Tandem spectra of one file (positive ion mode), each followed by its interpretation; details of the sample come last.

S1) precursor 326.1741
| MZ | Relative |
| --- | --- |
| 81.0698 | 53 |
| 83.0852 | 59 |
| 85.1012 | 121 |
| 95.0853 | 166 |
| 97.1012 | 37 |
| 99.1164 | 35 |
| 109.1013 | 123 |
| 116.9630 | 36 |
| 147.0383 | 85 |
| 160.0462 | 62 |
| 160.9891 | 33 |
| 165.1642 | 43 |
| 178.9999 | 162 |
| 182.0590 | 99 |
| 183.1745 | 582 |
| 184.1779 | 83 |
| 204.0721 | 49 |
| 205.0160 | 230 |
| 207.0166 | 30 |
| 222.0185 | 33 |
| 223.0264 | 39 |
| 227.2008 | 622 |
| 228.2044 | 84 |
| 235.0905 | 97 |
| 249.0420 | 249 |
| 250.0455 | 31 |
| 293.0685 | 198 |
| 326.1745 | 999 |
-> No confident formula. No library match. RT 6.3 min.

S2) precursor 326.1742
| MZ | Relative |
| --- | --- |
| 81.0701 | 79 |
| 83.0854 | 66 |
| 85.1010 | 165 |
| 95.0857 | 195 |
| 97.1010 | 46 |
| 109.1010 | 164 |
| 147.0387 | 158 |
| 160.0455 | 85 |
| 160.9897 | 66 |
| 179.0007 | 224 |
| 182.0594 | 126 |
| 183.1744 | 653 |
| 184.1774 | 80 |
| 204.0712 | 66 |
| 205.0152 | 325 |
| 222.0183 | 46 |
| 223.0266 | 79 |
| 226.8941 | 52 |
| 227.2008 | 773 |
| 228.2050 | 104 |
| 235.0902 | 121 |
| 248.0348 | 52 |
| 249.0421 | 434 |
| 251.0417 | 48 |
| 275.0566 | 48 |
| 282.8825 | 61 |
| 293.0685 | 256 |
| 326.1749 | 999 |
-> No confident formula. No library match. RT 6.3 min.

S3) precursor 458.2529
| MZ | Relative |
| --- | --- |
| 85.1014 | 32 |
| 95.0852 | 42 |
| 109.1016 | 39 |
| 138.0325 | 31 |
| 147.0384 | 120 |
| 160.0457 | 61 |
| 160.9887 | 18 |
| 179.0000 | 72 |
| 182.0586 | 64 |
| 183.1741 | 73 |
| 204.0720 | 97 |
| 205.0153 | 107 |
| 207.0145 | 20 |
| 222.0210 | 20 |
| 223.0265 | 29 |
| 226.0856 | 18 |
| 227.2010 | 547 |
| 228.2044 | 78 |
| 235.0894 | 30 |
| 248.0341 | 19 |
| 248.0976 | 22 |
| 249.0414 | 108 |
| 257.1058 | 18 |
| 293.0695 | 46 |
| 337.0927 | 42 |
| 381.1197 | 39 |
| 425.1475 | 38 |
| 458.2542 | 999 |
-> No confident formula. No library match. RT 6.2 min.

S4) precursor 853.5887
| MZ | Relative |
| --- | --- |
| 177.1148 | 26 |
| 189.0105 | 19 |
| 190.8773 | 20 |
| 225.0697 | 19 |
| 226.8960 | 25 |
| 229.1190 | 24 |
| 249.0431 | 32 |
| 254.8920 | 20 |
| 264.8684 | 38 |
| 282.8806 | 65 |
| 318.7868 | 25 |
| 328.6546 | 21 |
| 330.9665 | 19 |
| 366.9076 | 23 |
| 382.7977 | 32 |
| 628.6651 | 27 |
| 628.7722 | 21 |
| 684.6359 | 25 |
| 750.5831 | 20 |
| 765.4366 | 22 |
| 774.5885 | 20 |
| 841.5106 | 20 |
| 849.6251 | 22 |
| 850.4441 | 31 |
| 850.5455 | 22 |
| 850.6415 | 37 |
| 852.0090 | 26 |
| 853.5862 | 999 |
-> Tentative composition C42H86NaO15+. Another ion of the same compound would help confirm this. RT 6.1 min.

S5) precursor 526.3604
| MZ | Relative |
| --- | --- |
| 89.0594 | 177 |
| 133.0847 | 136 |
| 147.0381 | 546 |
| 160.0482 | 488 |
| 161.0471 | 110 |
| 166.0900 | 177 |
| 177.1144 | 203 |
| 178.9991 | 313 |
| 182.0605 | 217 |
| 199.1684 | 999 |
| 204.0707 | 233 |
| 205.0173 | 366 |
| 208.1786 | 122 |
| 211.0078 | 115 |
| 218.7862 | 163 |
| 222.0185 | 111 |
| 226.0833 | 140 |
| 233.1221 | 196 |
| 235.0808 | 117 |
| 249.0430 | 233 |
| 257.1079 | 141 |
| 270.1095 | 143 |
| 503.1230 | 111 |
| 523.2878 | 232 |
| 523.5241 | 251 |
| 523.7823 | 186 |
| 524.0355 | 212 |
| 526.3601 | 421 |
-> No confident formula. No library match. RT 6.1 min.

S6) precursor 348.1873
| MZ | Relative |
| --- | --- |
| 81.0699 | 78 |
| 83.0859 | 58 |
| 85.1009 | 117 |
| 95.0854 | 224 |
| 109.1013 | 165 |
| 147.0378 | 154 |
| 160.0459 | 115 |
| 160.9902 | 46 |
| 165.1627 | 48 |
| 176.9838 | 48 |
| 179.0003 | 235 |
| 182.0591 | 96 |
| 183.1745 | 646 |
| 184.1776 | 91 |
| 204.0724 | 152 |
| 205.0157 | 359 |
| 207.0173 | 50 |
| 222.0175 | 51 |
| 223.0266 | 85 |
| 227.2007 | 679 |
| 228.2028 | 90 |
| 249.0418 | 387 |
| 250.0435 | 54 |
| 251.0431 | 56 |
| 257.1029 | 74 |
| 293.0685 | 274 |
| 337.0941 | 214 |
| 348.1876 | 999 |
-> No confident formula. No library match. RT 6.2 min.

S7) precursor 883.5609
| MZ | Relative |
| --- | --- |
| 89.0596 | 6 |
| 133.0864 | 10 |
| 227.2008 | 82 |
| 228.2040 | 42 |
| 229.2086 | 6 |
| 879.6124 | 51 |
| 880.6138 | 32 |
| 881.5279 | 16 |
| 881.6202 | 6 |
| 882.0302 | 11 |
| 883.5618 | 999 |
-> Tentatively CCCCCCCCCCCC(=O)OCCOCCOCCOCCOCCOCCOCCOCCOCCOCCOCCOCCOCCOCCOCCO or a related isomer (C42H84O17, [M+Na]+). RT 6.2 min.

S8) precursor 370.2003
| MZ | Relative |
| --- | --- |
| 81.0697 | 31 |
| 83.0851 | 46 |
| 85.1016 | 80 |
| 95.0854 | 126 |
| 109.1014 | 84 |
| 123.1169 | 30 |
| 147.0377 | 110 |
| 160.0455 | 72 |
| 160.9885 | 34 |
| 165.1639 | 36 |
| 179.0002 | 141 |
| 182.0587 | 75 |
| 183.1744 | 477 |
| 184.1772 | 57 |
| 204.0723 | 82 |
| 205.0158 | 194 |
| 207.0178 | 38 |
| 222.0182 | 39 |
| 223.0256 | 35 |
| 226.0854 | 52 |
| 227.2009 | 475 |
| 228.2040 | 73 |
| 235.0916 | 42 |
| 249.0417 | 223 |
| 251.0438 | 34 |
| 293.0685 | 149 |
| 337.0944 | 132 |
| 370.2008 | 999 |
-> No confident formula. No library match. RT 6.2 min.

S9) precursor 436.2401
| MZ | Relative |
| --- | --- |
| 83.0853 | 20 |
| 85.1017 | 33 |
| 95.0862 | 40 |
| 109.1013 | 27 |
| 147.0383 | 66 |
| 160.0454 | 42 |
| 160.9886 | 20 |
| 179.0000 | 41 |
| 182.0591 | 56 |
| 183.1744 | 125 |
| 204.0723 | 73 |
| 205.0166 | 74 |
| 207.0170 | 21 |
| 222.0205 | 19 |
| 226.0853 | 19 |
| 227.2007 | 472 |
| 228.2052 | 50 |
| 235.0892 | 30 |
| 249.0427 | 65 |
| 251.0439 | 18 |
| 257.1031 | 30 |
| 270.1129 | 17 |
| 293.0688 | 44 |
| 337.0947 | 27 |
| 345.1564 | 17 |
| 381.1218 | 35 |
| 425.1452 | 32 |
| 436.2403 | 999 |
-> No confident formula. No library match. RT 6.2 min.

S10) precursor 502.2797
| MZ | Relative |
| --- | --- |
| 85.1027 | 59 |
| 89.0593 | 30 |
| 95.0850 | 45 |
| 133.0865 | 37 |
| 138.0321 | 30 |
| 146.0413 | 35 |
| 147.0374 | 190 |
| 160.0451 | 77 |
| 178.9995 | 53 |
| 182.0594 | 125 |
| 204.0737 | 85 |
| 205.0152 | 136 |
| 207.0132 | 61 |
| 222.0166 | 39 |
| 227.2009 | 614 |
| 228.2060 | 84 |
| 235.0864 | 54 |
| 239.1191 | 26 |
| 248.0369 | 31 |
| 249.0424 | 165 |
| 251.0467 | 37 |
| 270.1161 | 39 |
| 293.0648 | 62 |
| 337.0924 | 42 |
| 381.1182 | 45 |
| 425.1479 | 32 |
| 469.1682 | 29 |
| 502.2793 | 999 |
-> No confident formula. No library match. RT 6.2 min.

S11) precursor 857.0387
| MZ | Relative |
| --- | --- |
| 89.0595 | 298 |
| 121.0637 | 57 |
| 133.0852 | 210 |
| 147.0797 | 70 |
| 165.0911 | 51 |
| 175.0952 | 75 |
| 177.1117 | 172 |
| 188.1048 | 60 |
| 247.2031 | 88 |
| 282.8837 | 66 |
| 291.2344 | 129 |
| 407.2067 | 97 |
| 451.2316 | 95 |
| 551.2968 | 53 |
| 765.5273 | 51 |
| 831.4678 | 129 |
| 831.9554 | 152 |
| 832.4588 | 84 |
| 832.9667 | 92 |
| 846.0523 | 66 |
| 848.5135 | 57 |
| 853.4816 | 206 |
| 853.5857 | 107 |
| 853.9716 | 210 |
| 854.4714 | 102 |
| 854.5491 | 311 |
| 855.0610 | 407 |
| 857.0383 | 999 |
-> No confident formula. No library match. RT 6.2 min.

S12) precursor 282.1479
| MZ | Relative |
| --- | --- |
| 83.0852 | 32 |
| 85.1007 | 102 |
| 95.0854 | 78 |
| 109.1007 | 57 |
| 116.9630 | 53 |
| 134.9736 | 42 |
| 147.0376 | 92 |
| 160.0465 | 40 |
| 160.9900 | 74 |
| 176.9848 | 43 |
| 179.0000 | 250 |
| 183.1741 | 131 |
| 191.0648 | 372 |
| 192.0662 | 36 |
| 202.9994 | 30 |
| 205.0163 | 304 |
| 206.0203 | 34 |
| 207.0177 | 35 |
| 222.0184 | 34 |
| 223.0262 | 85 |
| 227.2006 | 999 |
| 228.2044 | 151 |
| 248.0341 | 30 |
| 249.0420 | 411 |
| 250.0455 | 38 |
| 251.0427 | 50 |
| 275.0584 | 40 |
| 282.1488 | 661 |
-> No confident formula. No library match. RT 6.3 min.

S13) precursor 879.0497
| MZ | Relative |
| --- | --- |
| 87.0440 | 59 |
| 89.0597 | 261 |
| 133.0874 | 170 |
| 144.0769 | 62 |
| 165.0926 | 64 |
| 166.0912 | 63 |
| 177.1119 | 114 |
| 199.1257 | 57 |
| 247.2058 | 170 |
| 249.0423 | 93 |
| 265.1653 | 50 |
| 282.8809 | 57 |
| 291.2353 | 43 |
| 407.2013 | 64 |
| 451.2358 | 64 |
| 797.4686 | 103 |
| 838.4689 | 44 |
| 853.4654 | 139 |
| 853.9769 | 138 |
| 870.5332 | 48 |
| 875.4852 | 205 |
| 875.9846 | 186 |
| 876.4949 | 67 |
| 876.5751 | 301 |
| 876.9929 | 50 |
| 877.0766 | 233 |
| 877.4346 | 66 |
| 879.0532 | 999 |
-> No confident formula. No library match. RT 6.2 min.

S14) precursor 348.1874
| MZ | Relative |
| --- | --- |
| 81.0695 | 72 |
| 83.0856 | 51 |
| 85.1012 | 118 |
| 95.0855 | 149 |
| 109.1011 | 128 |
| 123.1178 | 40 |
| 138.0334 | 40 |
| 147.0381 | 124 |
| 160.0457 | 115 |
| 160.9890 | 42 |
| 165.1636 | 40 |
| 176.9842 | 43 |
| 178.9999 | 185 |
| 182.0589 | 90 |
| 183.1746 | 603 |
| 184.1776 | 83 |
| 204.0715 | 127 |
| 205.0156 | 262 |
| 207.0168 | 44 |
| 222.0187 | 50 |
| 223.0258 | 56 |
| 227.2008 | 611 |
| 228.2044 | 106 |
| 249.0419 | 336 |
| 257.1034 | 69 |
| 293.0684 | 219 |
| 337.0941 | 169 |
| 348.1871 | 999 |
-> No confident formula. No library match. RT 6.3 min.

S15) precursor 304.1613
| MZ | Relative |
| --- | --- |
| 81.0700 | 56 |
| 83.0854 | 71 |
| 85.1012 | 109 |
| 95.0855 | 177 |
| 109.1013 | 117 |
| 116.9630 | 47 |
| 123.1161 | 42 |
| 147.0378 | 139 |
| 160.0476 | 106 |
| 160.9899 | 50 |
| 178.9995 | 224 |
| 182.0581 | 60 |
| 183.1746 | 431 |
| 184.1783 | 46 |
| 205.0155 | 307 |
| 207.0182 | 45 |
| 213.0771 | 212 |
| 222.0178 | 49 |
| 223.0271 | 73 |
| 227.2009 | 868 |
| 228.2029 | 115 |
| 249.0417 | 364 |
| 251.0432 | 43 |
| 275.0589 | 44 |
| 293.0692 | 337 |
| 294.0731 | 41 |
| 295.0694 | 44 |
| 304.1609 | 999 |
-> No confident formula. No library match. RT 6.3 min.

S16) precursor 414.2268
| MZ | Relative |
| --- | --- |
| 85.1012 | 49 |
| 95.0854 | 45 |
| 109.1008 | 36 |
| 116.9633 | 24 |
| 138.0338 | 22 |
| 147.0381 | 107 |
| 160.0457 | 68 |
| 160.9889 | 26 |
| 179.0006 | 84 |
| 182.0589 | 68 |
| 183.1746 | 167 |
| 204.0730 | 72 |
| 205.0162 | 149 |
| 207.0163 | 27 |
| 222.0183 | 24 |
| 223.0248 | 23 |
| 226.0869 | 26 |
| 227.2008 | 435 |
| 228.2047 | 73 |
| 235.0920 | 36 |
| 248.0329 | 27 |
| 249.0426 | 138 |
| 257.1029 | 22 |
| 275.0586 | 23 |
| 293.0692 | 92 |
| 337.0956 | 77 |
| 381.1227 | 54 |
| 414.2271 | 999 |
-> No confident formula. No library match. RT 6.2 min.

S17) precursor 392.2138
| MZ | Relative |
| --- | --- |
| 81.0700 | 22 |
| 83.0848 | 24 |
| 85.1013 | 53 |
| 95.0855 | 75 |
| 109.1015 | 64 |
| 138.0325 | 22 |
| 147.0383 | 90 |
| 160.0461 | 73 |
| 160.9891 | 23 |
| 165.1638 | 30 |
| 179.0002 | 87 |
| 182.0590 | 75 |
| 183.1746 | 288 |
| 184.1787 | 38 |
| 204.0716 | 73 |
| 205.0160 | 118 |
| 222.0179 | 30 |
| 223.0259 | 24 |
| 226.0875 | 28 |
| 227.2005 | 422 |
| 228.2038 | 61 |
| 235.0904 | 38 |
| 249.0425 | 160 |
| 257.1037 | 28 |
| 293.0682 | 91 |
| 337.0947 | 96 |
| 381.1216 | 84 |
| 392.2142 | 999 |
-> No confident formula. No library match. RT 6.2 min.

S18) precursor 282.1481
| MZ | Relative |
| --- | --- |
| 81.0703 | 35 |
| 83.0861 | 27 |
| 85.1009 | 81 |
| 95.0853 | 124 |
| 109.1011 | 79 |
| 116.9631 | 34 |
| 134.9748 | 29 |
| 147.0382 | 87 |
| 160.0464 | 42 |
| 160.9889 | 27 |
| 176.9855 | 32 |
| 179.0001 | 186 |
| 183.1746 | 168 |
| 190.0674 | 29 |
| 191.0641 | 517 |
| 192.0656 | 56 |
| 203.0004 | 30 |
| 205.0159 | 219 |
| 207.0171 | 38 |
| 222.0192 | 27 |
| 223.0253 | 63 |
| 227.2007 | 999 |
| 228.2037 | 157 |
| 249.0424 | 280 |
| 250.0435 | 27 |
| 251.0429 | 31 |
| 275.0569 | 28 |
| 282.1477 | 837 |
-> No confident formula. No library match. RT 6.3 min.

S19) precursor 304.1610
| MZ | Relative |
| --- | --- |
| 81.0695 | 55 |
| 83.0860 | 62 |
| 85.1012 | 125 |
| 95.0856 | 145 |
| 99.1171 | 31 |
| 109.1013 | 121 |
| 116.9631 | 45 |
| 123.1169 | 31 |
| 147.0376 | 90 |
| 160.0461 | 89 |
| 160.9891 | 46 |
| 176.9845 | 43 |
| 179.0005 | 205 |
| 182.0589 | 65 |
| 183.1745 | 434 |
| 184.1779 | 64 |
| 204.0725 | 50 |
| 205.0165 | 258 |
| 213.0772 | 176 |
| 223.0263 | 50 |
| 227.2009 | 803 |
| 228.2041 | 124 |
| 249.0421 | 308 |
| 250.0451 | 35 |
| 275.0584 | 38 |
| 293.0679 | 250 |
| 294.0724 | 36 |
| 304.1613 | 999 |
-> No confident formula. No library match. RT 6.3 min.

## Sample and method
Organism: Homo sapiens
Acquired on: maXis
Study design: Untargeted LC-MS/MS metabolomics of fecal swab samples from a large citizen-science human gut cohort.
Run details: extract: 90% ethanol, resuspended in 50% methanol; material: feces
Study: AmericanGut3K dataset
Keywords: Fecal
